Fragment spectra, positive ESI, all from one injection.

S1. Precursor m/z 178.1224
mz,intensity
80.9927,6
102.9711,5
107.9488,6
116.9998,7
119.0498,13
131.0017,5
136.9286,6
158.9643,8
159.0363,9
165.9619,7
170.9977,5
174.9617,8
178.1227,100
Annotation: Best ion formula, uncertain: C11H16NO+. RT = 2.1 min

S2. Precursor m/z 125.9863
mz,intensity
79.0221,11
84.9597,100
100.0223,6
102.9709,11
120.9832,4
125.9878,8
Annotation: Reads as calcium adduct ion (CaC3H4NO2+). RT = 2.4 min

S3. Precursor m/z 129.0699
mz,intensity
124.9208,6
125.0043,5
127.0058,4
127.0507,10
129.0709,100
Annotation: Best ion formula, uncertain: C10H9+. RT = 3.5 min

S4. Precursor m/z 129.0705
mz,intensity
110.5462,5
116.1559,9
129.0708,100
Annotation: Best ion formula, uncertain: C10H9+. A better scan would help confirm this. RT = 3.6 min

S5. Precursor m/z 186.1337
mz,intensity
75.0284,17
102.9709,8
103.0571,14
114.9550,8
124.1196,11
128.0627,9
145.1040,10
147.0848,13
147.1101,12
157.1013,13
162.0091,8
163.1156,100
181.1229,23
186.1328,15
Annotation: No confident formula. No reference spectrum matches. RT = 3.8 min

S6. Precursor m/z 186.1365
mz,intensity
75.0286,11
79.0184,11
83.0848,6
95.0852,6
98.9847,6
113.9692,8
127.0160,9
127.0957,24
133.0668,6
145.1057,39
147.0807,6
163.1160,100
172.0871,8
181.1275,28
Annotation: No confident formula. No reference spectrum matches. RT = 4.0 min

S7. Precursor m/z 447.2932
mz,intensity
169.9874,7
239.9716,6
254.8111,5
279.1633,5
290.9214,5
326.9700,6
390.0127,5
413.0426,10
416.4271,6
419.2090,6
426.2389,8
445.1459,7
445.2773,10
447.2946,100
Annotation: Best ion formula, uncertain: C21H44NaO8+. This ion alone may not settle the call. RT = 4.0 min

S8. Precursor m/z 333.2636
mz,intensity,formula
81.0722,9,
85.0638,10,C5H9O+
109.1016,10,C8H13+
121.0993,6,
149.1344,7,
153.1251,6,
169.1263,6,
183.1400,15,
201.1468,17,C11H21O3+
261.2182,15,
279.2324,100,C18H31O2+ loss of 3 H2O
280.2353,16,
297.2434,13,C18H33O3+ loss of 2 H2O
298.2586,6,
Annotation: C18H37O5+; most likely C18H36O5 as [M+H]+. No structure assigned. A better scan would help confirm this. RT = 4.8 min.
Ranked candidates for C18H36O5 [M+H]+: Isophloionolic acid, O=C(O)CCCCCCCC(O)C(O)CCCCCCCCO, p=13%; 9,10,13-trihydroxystearic acid, CCCCCC(O)CCC(O)C(O)CCCCCCCC(=O)O, p=5%; 9,10,12-trihydroxyoctadecanoic acid, CCCCCCC(O)CC(O)C(O)CCCCCCCC(=O)O, p=4%; not listed, p=78%

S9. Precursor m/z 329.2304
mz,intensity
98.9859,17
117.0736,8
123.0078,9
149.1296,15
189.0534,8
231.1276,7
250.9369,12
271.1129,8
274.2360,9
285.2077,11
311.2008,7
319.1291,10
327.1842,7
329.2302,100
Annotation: Best ion formula, uncertain: C18H33O5+. A better scan would help confirm this. RT = 4.9 min

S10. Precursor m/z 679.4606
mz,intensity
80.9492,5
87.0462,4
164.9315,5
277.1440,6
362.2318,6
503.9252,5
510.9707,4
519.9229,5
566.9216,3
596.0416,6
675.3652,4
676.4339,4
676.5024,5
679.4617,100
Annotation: Best ion formula, uncertain: C33H68NaO12+. This ion alone may not settle the call. RT = 5.3 min

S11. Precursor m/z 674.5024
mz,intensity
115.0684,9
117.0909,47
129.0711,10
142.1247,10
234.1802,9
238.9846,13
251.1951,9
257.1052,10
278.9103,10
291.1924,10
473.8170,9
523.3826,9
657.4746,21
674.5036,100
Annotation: Ion formula C33H72NO12+; adduct and structure open. A better scan would help confirm this. RT = 5.3 min

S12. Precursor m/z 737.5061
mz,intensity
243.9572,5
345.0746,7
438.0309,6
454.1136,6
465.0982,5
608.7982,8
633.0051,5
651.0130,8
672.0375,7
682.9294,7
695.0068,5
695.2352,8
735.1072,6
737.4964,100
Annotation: Best ion formula, uncertain: C36H74NaO13+. This ion alone may not settle the call. RT = 5.5 min

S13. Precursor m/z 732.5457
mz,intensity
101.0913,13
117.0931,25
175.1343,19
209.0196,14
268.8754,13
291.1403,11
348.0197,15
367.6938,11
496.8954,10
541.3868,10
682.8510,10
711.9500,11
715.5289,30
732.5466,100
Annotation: Best ion formula, uncertain: C36H78NO13+. A better scan would help confirm this. RT = 5.6 min

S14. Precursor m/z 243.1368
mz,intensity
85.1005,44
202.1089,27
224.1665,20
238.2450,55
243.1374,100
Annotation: Best ion formula, uncertain: C14H20NaO2+. A better scan would help confirm this. RT = 5.7 min

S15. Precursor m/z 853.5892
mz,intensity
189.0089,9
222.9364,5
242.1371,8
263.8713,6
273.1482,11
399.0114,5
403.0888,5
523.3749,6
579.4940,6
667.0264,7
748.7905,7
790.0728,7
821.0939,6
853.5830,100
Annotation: Best ion formula, uncertain: C42H86NaO15+. This ion alone may not settle the call. RT = 6.1 min

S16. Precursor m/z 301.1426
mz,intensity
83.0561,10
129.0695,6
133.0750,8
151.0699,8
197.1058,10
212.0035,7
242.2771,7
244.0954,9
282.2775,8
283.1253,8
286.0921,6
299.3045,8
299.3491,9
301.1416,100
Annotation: Best ion formula, uncertain: C16H22NaO4+. A better scan would help confirm this. RT = 6.2 min

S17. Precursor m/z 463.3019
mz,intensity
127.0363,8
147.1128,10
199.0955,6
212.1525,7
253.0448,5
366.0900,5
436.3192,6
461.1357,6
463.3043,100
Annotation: Best ion formula, uncertain: C25H44NaO6+. This ion alone may not settle the call. RT = 6.4 min

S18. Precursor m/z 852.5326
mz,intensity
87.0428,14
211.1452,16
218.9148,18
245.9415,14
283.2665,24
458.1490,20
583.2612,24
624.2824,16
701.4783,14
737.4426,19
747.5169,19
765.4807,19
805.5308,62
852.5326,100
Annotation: By mass alone: 87.0428 C4H7O2+. No confident formula. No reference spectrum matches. RT = 7.0 min

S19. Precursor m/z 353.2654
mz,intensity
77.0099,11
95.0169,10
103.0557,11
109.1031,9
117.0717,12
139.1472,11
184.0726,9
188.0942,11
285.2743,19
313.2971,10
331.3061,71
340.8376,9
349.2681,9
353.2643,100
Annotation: Best ion formula, uncertain: C19H38NaO4+. This ion alone may not settle the call. RT = 7.2 min

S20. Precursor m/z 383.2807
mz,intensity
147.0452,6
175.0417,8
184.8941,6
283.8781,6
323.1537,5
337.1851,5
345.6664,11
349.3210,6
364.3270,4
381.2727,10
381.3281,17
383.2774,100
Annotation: Best ion formula, uncertain: C22H39O5+. A better scan would help confirm this. RT = 7.4 min

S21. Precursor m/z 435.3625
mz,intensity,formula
98.9848,100,H4O4P+
116.9966,23,
201.7852,10,
218.9790,9,
219.1828,8,
241.1506,8,
317.1651,9,
322.8349,12,
337.3145,9,
377.1684,7,
411.6576,8,
412.2707,8,
430.9878,6,
433.3035,15,
Annotation: Tentatively Tris(2-ethylhexyl)phosphate, CCCCC(CC)COP(=O)(OCC(CC)CCCC)OCC(CC)CCCC or a related isomer (C24H51O4P, [M+H]+). A better scan would help confirm this. RT = 7.4 min.
Ranked candidates for C24H51O4P [M+H]+: Tris(2-ethylhexyl)phosphate, CCCCC(CC)COP(=O)(OCC(CC)CCCC)OCC(CC)CCCC, p=31%; didodecyl hydrogen phosphate, CCCCCCCCCCCCOP(=O)(O)OCCCCCCCCCCCC, p=5%; trioctyl phosphate, CCCCCCCCOP(=O)(OCCCCCCCC)OCCCCCCCC, p=4%; not listed, p=60%

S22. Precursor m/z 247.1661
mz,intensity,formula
124.0872,100,C6H10N3+
125.9861,6,
189.1189,13,
213.1449,6,
247.1672,12,precursor
Annotation: Ion formula C12H19N6+; adduct and structure open. A better scan would help confirm this. RT = 7.5 min

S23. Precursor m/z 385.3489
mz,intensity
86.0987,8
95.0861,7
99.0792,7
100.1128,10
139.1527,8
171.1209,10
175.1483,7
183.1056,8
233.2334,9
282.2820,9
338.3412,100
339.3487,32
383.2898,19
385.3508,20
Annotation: Best ion formula, uncertain: C23H46NO3+. The selected precursor is its M+1 isotope peak. RT = 7.7 min

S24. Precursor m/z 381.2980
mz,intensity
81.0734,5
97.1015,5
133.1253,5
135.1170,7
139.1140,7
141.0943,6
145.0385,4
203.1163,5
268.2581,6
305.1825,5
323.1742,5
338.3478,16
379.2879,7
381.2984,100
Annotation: Best ion formula, uncertain: C23H41O4+. A better scan would help confirm this. RT = 7.8 min

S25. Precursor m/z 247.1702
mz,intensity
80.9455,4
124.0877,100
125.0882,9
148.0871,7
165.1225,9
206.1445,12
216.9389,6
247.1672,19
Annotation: Best ion formula, uncertain: C16H23O2+. RT = 7.9 min

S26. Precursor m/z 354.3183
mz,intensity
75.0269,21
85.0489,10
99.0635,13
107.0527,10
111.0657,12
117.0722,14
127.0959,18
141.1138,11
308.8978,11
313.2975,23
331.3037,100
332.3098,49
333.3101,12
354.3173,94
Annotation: By mass alone: 111.0657 C4H7N4+. No confident formula. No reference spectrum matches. RT = 7.9 min

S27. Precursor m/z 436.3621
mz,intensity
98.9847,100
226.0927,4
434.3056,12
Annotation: Tentatively Tris(2-ethylhexyl)phosphate, CCCCC(CC)COP(=O)(OCC(CC)CCCC)OCC(CC)CCCC (C24H51O4P, [M+H]+). Likely class: Organic phosphoric acids and derivatives. The selected precursor is its M+1 isotope peak. RT = 7.9 min

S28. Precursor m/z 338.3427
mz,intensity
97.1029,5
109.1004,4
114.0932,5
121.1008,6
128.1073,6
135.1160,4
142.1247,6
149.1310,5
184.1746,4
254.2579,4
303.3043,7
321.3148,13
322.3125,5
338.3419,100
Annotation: Tentatively the lipid FA 22:1 amide (C22H43NO, [M+H]+). RT = 8.4 min

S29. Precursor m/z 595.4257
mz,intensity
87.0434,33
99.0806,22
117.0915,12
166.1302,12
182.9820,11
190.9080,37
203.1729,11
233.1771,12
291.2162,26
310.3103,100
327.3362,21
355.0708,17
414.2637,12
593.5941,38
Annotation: By mass alone: 117.0915 C6H13O2+, 99.0806 C6H11O+, 87.0434 C4H7O2+. No confident formula. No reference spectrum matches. RT = 8.5 min

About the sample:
MS platform: maXis
Study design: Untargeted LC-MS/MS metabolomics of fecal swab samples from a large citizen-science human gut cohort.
Run type: blank
Dataset: AmericanGut3K dataset
